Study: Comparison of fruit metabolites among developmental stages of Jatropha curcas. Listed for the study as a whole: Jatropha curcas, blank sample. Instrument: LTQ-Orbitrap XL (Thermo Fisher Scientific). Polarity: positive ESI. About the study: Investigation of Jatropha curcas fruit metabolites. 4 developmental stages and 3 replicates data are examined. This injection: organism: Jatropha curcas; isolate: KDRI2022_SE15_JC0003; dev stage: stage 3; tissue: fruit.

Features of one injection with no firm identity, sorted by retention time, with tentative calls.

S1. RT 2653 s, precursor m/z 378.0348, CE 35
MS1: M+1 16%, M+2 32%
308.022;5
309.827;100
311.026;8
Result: Reads as inorganic or metal-containing ion. A better scan would help confirm this. (p = 0.78)

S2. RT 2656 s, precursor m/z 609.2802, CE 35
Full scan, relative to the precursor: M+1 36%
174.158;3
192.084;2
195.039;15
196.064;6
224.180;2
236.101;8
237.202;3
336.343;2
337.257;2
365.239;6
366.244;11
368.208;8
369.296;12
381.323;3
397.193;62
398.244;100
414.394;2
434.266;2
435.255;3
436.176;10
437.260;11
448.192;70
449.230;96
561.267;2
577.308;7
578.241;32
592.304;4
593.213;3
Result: Tentatively Reserpine, COC(=O)C1C2CC3c4[nH]c5cc(OC)ccc5c4CCN3CC2CC(OC(=O)c2cc(OC)c(OC)c(OC)c2)C1OC (C33H40N2O9, [M+H]+). A better scan would help confirm this. (p = 0.52).
Peaks:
  578.241: C32H36NO9+ loss of CH5N
  448.192: C30H26NO3+
  437.260: C30H33N2O+
  436.176: C25H26NO6+
  368.208: C19H30NO6+
  366.244: C24H32NO2+
  195.039: C8H7N2O4+
Candidates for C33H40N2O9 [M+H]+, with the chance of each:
  Reserpine, COC(=O)C1C2CC3c4[nH]c5cc(OC)ccc5c4CCN3CC2CC(OC(=O)c2cc(OC)c(OC)c(OC)c2)C1OC 52%
  Methoserpidine, COC(=O)C1C2CC3c4[nH]c5ccc(OC)cc5c4CCN3CC2CC(OC(=O)c2cc(OC)c(OC)c(OC)c2)C1OC 15%
  something else 33%

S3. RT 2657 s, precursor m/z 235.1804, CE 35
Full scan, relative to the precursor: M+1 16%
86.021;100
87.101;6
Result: Ion formula probably C14H23N2O+. Much of the strong signal is not assigned to this ion.

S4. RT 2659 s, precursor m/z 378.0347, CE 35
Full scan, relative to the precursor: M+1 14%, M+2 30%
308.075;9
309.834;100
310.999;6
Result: Reads as inorganic or metal-containing ion. A better scan would help confirm this. (p = 0.78)

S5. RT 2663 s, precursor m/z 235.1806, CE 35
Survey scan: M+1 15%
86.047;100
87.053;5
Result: Ion formula probably C14H23N2O+. (p = 0.67)

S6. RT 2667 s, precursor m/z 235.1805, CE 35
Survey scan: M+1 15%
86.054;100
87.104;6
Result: Ion formula probably C14H23N2O+. Much of the strong signal is not assigned to this ion.

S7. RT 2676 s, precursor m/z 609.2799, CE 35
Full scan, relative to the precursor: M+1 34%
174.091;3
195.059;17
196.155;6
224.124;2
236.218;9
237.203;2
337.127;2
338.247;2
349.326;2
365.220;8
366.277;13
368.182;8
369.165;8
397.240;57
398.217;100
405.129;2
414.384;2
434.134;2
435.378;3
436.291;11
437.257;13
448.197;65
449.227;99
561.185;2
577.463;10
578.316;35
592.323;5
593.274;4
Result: Tentatively Reserpine, COC(=O)C1C2CC3c4[nH]c5cc(OC)ccc5c4CCN3CC2CC(OC(=O)c2cc(OC)c(OC)c(OC)c2)C1OC (C33H40N2O9, [M+H]+). A better scan would help confirm this. (p = 0.52).
Peaks:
  449.227: C23H33N2O7+
  448.197: C23H30NO8+
  398.217: C20H32NO7+
  369.165: C17H25N2O7+
Candidates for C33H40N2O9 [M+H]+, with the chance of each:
  Reserpine, COC(=O)C1C2CC3c4[nH]c5cc(OC)ccc5c4CCN3CC2CC(OC(=O)c2cc(OC)c(OC)c(OC)c2)C1OC 52%
  Methoserpidine, COC(=O)C1C2CC3c4[nH]c5ccc(OC)cc5c4CCN3CC2CC(OC(=O)c2cc(OC)c(OC)c(OC)c2)C1OC 12%
  something else 36%

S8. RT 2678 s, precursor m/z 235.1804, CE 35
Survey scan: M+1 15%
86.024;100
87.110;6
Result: Ion formula probably C14H23N2O+. Much of the strong signal is not assigned to this ion.

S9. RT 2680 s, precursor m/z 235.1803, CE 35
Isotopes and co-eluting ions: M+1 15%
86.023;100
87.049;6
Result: Ion formula probably C14H23N2O+. Much of the strong signal is not assigned to this ion.

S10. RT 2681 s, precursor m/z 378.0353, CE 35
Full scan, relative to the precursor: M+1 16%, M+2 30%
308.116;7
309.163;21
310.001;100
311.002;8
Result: Reads as inorganic or metal-containing ion. A better scan would help confirm this. (p = 0.78)

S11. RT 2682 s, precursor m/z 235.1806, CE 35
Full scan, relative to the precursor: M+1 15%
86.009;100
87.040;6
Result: Ion formula probably C14H23N2O+. Much of the strong signal is not assigned to this ion.

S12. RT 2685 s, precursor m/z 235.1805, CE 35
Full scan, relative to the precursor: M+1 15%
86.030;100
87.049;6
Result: Ion formula probably C14H23N2O+. Much of the strong signal is not assigned to this ion.

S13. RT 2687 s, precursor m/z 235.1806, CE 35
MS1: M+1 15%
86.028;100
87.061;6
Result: Ion formula probably C14H23N2O+. Much of the strong signal is not assigned to this ion.

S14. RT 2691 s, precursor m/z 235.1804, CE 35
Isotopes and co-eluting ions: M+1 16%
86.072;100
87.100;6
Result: Ion formula probably C14H23N2O+. (p = 0.61)

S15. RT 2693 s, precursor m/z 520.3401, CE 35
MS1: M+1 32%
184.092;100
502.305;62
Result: Ion formula probably C26H51NO7P+. A better scan would help confirm this. Much of the strong signal is not assigned to this ion.
